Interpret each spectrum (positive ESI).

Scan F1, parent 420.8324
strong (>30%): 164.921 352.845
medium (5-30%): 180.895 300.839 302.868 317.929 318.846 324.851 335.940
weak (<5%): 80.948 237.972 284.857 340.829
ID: Likely inorganic or metal-containing ion. RT = 0.7 min

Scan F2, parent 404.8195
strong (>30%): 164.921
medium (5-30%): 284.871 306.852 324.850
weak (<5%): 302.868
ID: Likely inorganic or metal-containing ion. RT = 0.7 min

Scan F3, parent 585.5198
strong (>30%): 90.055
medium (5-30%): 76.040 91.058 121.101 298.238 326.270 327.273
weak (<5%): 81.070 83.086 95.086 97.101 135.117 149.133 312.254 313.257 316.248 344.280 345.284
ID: Tentatively CCCCCCCCCCCCCC(CC(=O)NCC(=O)O)OC(=O)CCCCCCCCCCCCC(C)C or a related isomer (C34H65NO5, [M+NH4]+). Class: Carboxylic acids and derivatives. RT = 11.8 min.
Peak assignments: m/z 76.040 C2H6NO2+; m/z 81.070 C6H9+; m/z 83.086 C6H11+; m/z 90.055 C3H8NO2+; m/z 97.101 C7H13+; m/z 121.101 C9H13+; m/z 135.117 C10H15+; m/z 298.238 C17H32NO3+; m/z 312.254 C18H34NO3+; m/z 326.270 C19H36NO3+

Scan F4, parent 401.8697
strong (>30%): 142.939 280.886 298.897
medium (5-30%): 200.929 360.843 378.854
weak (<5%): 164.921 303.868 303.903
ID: Likely inorganic or metal-containing ion. RT = 0.7 min

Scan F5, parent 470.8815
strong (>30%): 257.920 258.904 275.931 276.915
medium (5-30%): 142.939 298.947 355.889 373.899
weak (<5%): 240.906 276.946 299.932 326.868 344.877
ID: Likely inorganic or metal-containing ion. RT = 0.8 min

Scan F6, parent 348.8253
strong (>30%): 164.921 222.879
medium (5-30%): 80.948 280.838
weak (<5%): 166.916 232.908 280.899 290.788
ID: Likely inorganic or metal-containing ion. RT = 0.7 min

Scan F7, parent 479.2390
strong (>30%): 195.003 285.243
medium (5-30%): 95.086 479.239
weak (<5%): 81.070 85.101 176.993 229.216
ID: A weak lead: LPG 14:0, C20H41O9P, [M+Na]+. RT = 9.6 min.
Peak assignments: m/z 85.101 C6H13+; m/z 95.086 C7H11+; m/z 195.003 C3H9NaO6P+; m/z 285.243 C17H33O3+; m/z 479.239 C20H41NaO9P+ precursor

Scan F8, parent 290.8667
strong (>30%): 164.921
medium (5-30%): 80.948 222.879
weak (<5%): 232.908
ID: Likely inorganic or metal-containing ion. RT = 0.7 min

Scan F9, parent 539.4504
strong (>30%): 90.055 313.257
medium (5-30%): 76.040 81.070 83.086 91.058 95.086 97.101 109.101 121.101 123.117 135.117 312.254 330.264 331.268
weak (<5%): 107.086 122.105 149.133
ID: Likely formula C32H59NO5 ([M+H]+, ion C32H60NO5+). Class: Carboxylic acids and derivatives. What was isolated is the M+1 isotope of that ion. RT = 11.2 min

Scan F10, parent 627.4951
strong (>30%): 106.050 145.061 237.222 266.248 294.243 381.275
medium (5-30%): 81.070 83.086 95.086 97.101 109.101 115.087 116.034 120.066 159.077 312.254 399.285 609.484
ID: Likely formula C35H66N2O7 ([M+H]+, ion C35H67N2O7+). Class: Carboxylic acids and derivatives. RT = 11.2 min.
Possible structures for C35H66N2O7 [M+H]+ (probability): 9% NAGlySer 14:0/16:0, CCCCCCCCCCCCCC(=O)OC(CCCCCCCC)CCCCCCC(=O)NCC(=O)NC(CO)C(=O)O; 5% CC(C)CCCCCCCCCCC(=O)OC(CCCCCCCCCCC(C)C)CC(=O)NCC(=O)NC(CO)C(=O)O (in silico); 3% CCCCCCCCCCCCCC(=O)OC(CCCCCCCCCCCCC)CC(=O)NCC(=O)NC(CO)C(=O)O (in silico); 83% other
Peak assignments: m/z 81.070 C6H9+; m/z 83.086 C6H11+; m/z 95.086 C7H11+; m/z 97.101 C7H13+; m/z 106.050 C3H8NO3+; m/z 109.101 C8H13+; m/z 115.087 C5H11N2O+; m/z 116.034 C4H6NO3+; m/z 120.066 C4H10NO3+; m/z 145.061 C5H9N2O3+; m/z 159.077 C6H11N2O3+; m/z 237.222 C16H29O+; m/z 266.248 C17H32NO+; m/z 294.243 C18H32NO2+; m/z 312.254 C18H34NO3+; m/z 381.275 C21H37N2O4+; m/z 399.285 C21H39N2O5+; m/z 609.484 C35H65N2O6+ (H2O lost)

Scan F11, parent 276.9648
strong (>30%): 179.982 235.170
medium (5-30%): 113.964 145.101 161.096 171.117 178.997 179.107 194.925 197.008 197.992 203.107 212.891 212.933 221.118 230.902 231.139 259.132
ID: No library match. Formula: undetermined. Mass differences fit SO3 to 197.008. RT = 0.8 min

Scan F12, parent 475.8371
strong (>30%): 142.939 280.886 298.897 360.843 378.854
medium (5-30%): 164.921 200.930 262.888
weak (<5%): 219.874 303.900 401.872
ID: Likely inorganic or metal-containing ion. RT = 0.8 min

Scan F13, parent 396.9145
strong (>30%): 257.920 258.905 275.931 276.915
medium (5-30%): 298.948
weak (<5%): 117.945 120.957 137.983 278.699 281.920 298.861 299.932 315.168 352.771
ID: Likely inorganic or metal-containing ion. RT = 0.8 min

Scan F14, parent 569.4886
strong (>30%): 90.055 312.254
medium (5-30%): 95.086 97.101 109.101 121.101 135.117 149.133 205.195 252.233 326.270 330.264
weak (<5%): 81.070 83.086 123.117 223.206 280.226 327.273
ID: Ion formula probably C33H65N2O5+. RT = 11.9 min.
Peak assignments: m/z 81.070 C6H9+; m/z 83.086 C6H11+; m/z 90.055 C3H8NO2+; m/z 95.086 C7H11+; m/z 97.101 C7H13+; m/z 109.101 C8H13+; m/z 121.101 C9H13+; m/z 123.117 C9H15+; m/z 135.117 C10H15+; m/z 149.133 C11H17+; m/z 205.195 C15H25+; m/z 223.206 C15H27O+; m/z 252.233 C16H30NO+; m/z 312.254 C18H34NO3+; m/z 326.270 C19H36NO3+; m/z 330.264 C18H36NO4+

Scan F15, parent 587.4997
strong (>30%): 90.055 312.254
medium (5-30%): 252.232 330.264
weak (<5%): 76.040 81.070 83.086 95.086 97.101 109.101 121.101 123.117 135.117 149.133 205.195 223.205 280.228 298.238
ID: Ion formula probably C33H67N2O6+. Another ion of the same compound would help confirm this. RT = 10.8 min.
Peak assignments: m/z 76.040 C2H6NO2+; m/z 83.086 C6H11+; m/z 90.055 C3H8NO2+; m/z 109.101 C8H13+; m/z 121.101 C9H13+; m/z 135.117 C10H15+; m/z 149.133 C11H17+; m/z 252.232 C16H30NO+; m/z 280.228 C17H30NO2+; m/z 312.254 C18H34NO3+; m/z 330.264 C18H36NO4+

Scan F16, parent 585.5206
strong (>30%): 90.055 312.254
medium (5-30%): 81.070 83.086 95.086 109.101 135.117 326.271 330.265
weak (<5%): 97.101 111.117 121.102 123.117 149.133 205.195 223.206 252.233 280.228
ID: Tentatively CCCCCCCCCCCCCC(CC(=O)NCC(=O)O)OC(=O)CCCCCCCCCCCCC(C)C or a related isomer (C34H65NO5, [M+NH4]+). Class: Carboxylic acids and derivatives. RT = 13.0 min.
Peak assignments: m/z 81.070 C6H9+; m/z 83.086 C6H11+; m/z 90.055 C3H8NO2+; m/z 95.086 C7H11+; m/z 109.101 C8H13+; m/z 121.102 C9H13+; m/z 123.117 C9H15+; m/z 135.117 C10H15+; m/z 149.133 C11H17+; m/z 223.206 C15H27O+; m/z 280.228 C17H30NO2+; m/z 312.254 C18H34NO3+; m/z 326.271 C19H36NO3+; m/z 330.265 C18H36NO4+

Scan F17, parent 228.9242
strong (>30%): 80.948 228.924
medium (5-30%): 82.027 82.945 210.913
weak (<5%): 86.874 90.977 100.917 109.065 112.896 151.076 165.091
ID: Likely inorganic or metal-containing ion. RT = 0.6 min

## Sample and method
Source given for the study: environmental samples
Instrument: Q Exactive
Material: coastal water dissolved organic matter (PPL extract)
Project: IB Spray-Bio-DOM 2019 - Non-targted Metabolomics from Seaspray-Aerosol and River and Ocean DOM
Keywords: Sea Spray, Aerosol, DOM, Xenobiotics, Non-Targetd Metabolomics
